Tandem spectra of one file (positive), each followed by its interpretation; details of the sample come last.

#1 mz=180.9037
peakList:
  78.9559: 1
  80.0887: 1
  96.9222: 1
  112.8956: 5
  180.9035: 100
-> Reads as inorganic or metal-containing ion. Confidence 0.65. It comes off at 0.5 min. CE 40.

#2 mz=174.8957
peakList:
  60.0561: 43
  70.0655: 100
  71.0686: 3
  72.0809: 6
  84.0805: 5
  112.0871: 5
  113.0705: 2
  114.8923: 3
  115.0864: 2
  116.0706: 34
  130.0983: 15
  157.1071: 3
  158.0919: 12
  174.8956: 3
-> Unassigned. The spectrum may be mixed. It comes off at 0.5 min. CE 40.

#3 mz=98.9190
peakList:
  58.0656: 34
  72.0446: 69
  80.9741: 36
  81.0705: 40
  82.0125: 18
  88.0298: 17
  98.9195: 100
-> No annotation. It comes off at 0.5 min. CE 40.

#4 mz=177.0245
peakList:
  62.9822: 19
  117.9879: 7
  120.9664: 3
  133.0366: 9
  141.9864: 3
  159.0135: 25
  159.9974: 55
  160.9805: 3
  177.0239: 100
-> Precursor loses NH3 to 159.9974, H2O to 159.0135. The spectrum may be mixed. It comes off at 0.4 min. CE 40.

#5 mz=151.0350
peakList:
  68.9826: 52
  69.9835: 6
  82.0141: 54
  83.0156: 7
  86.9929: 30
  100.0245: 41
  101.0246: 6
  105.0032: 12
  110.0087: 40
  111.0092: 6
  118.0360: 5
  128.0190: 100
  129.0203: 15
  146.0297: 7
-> Reads as magnesium adduct ion (MgC5H7N2O2+). Confidence 0.79. It comes off at 0.4 min. CE 40.

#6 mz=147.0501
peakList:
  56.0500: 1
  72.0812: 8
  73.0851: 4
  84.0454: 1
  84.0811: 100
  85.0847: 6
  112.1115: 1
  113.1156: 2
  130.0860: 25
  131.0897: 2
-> Not annotated. The spectrum may be mixed. It comes off at 0.4 min. CE 40.

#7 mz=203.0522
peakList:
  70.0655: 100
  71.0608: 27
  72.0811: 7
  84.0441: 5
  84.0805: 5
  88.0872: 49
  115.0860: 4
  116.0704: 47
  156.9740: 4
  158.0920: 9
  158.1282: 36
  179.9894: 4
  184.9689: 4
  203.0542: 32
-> By mass alone: 84.0441 C4H6NO+. It comes off at 0.5 min. CE 40.

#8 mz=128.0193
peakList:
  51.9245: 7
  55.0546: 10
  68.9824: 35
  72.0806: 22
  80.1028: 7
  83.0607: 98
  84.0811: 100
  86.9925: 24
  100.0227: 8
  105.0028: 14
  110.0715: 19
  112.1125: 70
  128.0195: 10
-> Unassigned. It comes off at 0.5 min. CE 40.

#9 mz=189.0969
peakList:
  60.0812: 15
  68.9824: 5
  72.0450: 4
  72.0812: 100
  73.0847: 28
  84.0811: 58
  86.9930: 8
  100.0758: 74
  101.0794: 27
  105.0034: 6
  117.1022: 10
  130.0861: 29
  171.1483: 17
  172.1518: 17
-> By mass alone: 117.1022 C5H13N2O+, 60.0812 C3H10N+. The spectrum may be mixed. It comes off at 0.4 min. CE 40.

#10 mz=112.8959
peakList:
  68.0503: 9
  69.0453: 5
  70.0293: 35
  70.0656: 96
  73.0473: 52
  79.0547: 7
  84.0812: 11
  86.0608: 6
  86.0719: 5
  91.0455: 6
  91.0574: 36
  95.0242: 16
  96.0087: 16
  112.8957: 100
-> No annotation. It comes off at 0.5 min. CE 40.

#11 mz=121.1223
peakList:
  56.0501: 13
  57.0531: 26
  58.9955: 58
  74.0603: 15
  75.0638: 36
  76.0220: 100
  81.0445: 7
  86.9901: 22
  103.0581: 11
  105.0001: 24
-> No annotation. It comes off at 0.5 min. CE 40.

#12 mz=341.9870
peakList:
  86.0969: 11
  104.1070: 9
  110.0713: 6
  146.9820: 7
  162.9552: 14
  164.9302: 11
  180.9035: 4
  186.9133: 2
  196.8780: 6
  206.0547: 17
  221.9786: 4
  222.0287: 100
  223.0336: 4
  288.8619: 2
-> By mass alone: 110.0713 C5H8N3+, 104.1070 C5H14NO+, 86.0969 C5H12N+. It comes off at 0.5 min. CE 40.

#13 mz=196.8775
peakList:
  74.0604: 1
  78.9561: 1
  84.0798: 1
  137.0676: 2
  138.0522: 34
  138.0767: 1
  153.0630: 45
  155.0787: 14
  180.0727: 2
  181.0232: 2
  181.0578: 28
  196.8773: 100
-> Reads as inorganic or metal-containing ion. A better scan would help confirm this. Confidence 0.78. It comes off at 0.5 min. CE 40.

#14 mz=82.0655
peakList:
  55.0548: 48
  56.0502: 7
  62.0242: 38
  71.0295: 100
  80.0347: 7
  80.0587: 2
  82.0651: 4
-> Precursor loses HCN to 55.0548. By mass alone: 55.0548 C4H7+. It comes off at 0.5 min. CE 40.

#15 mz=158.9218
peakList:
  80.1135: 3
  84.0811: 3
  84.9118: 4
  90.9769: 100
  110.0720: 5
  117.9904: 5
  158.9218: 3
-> Reads as inorganic or metal-containing ion. Confidence 0.80. It comes off at 0.5 min. CE 40.

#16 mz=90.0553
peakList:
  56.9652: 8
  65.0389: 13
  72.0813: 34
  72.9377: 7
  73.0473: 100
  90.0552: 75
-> Reads as siloxane background ion. Confidence 0.95. It comes off at 0.5 min. CE 40.

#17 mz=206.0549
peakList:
  70.0657: 1
  71.0736: 3
  85.0287: 4
  86.0320: 2
  86.0967: 26  # C5H12N+
  146.9814: 100  # C2H5NaO4P+
  147.9850: 2
  206.0548: 57  # precursor
-> [M+Na]+ of C5H14NO4P; probably Phosphocholine, C[N+](C)(C)CCOP(=O)([O-])O or a near isomer. Class: Organic phosphoric acids and derivatives. Confidence 0.70. It comes off at 0.5 min. CE 40.
Structure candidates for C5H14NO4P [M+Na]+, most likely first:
Phosphocholine, C[N+](C)(C)CCOP(=O)([O-])O: 37%
other: 63%

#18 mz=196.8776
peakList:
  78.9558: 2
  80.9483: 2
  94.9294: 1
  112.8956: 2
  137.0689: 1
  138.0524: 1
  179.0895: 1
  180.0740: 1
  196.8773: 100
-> Reads as inorganic or metal-containing ion. Confidence 0.80. It comes off at 0.5 min. CE 40.

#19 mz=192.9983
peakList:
  60.0451: 21  # C2H6NO+
  62.9817: 4
  78.9560: 4
  89.8725: 3
  106.0506: 3
  123.9897: 4
  175.9701: 6
  192.9979: 100  # precursor
-> Ion formula probably C4H7KN2NaO3+. This ion alone may not settle the call. Confidence 0.88. It comes off at 0.5 min. CE 40.

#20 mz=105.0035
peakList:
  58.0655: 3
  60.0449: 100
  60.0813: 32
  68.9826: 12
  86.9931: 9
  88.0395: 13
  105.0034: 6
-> Precursor loses 2 H2O to 68.9826. It comes off at 0.4 min. CE 40.

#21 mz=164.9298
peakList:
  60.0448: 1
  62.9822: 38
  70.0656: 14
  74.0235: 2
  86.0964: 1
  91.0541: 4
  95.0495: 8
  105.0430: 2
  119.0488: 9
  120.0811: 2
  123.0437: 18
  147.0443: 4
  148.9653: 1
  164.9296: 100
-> No annotation. It comes off at 0.5 min. CE 40.

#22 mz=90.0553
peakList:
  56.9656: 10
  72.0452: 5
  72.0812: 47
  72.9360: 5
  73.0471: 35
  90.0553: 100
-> Reads as siloxane background ion. A better scan would help confirm this. Confidence 0.93. It comes off at 0.5 min. CE 40.

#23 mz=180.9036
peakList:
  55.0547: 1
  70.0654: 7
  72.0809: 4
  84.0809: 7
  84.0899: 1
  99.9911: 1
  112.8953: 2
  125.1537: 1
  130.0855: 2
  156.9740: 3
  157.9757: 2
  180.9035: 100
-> Reads as inorganic or metal-containing ion. A better scan would help confirm this. Confidence 0.78. It comes off at 0.5 min. CE 40.

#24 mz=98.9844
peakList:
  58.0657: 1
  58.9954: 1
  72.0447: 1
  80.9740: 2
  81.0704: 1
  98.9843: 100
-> Composition H4O4P+; not identified further. Possibly formed in the source. It comes off at 0.5 min. CE 40.

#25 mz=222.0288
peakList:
  58.0657: 2
  70.0655: 5  # C4H8N+
  71.0736: 5
  84.0809: 3
  86.0967: 49  # C5H12N+
  87.0994: 2
  96.9219: 2
  104.1070: 4  # C5H14NO+ choline
  119.0489: 2
  135.0438: 2
  162.9553: 66  # C2H5KO4P+
  163.9588: 2
  164.9296: 8
  222.0288: 100  # precursor
-> [M+K]+ of C5H14NO4P, probably Phosphocholine, C[N+](C)(C)CCOP(=O)([O-])O. Confidence 0.90. It comes off at 0.5 min. CE 40.
Structure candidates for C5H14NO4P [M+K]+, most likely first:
Phosphocholine, C[N+](C)(C)CCOP(=O)([O-])O: 90%
other: 10%

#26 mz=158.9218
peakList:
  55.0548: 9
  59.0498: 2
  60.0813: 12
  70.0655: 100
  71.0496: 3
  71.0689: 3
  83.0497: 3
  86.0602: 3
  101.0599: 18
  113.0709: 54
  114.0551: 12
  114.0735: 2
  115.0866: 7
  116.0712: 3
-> Reads as inorganic or metal-containing ion. A better scan would help confirm this. Confidence 0.78. The spectrum may be mixed. It comes off at 0.5 min. CE 40.

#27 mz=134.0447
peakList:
  56.0501: 9  # C3H6N+
  58.9953: 6
  70.0288: 7  # C3H4NO+
  74.0240: 83  # C2H4NO2+
  74.0601: 21
  86.0962: 4
  88.0220: 100
  88.0398: 49  # C3H6NO2+
  89.0234: 5
  92.0597: 4
  102.0913: 18
  107.0487: 5
  110.0714: 9
  116.0336: 4  # C4H6NO3+
-> [M+H]+ of C4H7NO4, probably Aspartic acid, NC(CC(=O)O)C(=O)O. Class: Carboxylic acids and derivatives. Confidence 0.83. The spectrum may be mixed. It comes off at 0.5 min. CE 40.
Structure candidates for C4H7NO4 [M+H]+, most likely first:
Aspartic acid, NC(CC(=O)O)C(=O)O: 83%
4,4-dihydroxyazetidine-2-carboxylic acid, O=C(O)C1CC(O)(O)N1: 5%
other: 12%

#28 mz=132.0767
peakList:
  70.0656: 2
  74.0240: 5  # C2H4NO2+
  87.0554: 6  # C3H7N2O+
  90.0552: 100  # C3H8NO2+
  91.0591: 4
  114.0664: 2
  115.0500: 2
  132.0765: 60  # precursor
-> [M+H]+ of C4H9N3O2, probably Creatine, CN(CC(=O)O)C(=N)N. Class: Carboxylic acids and derivatives. Confidence 0.88. It comes off at 0.5 min. CE 40.
Structure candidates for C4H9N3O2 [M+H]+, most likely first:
Creatine, CN(CC(=O)O)C(=N)N: 88%
other: 12%

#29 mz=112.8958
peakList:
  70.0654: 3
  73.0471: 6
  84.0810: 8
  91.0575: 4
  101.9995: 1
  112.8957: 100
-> No confident match or formula. It comes off at 0.5 min. CE 40.

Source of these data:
Organism or sample type: Homo sapiens
MS platform: Thermo Orbitrap Exploris 120
Run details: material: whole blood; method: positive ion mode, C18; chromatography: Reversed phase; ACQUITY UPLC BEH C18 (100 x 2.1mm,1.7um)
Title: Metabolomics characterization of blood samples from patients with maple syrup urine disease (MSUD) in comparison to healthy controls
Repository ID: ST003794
